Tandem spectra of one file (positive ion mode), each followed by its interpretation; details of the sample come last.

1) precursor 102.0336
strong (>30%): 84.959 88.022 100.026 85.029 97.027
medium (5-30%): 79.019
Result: Ion formula probably C7H4N+. May be an in-source fragment. Much of the strong signal is not assigned to this ion. Eluted at 0.9 min.

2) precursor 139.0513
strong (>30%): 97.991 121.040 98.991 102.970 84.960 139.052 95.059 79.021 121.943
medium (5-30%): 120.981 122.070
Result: Composition C6H7N2O2+; not identified further. This scan alone may not settle the call. Much of the strong signal is not assigned to this ion. Eluted at 1.0 min.

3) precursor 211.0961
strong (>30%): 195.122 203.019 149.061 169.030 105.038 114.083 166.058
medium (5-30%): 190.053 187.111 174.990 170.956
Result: Composition C11H15O4+; not identified further. This scan alone may not settle the call. Much of the strong signal is not assigned to this ion. Eluted at 1.2 min.

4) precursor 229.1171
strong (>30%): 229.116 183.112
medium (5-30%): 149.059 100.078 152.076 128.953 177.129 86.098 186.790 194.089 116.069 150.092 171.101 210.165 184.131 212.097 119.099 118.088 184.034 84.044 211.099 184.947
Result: Ion formula probably C10H17N2O4+. This scan alone may not settle the call. Eluted at 1.2 min.

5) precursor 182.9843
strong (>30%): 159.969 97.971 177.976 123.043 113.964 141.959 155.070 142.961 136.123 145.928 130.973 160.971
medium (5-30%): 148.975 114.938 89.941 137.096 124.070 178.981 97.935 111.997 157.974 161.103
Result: Likely inorganic or metal-containing ion. This scan alone may not settle the call. Eluted at 1.5 min.

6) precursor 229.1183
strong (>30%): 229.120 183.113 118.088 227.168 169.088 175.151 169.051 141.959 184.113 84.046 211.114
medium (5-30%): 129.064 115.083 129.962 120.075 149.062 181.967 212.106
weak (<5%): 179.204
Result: Composition C10H17N2O4+; not identified further. This scan alone may not settle the call. Much of the strong signal is not assigned to this ion. Eluted at 1.4 min.

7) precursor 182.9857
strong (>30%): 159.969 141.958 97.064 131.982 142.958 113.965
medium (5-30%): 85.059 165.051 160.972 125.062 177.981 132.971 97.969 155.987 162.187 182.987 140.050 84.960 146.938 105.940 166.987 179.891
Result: Likely inorganic or metal-containing ion. This scan alone may not settle the call. Eluted at 1.5 min.

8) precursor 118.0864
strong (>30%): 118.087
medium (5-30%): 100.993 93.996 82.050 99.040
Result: Ion formula probably C5H12NO2+. Eluted at 1.0 min.

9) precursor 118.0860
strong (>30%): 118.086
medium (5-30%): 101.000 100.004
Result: Composition C5H12NO2+; not identified further. This scan alone may not settle the call. Eluted at 0.9 min.

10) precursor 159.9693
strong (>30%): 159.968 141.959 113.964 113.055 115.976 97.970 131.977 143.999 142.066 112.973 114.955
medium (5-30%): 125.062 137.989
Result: Ion formula probably C4H2NO4S+. This scan alone may not settle the call. Eluted at 1.1 min.

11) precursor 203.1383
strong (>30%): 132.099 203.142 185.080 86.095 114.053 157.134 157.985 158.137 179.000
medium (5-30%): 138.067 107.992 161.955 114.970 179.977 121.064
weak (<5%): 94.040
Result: Mass differences fit CH2O2 to 157.134. By mass alone: 86.095 C5H12N+. Eluted at 0.8 min.

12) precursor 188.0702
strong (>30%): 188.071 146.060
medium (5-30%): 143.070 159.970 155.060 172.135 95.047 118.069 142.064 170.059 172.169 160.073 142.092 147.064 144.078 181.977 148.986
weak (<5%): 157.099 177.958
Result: Composition C11H10NO2+; not identified further. Eluted at 1.1 min.

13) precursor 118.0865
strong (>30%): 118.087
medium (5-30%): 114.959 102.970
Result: Ion formula probably C5H12NO2+. This scan alone may not settle the call. Eluted at 1.8 min.

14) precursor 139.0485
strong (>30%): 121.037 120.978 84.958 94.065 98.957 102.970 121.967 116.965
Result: Likely inorganic or metal-containing ion. This scan alone may not settle the call. Eluted at 1.2 min.

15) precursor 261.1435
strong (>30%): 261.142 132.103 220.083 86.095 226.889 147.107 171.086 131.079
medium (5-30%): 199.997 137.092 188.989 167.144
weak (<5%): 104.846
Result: Composition C11H21N2O5+; not identified further. This scan alone may not settle the call. Eluted at 1.3 min.

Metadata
Organism: Homo sapiens
Mass spectrometer: maXis
Study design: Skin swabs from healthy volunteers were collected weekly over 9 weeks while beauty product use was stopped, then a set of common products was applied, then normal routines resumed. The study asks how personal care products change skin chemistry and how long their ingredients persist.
Sample metadata: clinical group: healthy; material: skin swab, Arm; treatment: personal products resumed; time: week 9; method: C18 positive ESI, maXis Q-TOF
Title: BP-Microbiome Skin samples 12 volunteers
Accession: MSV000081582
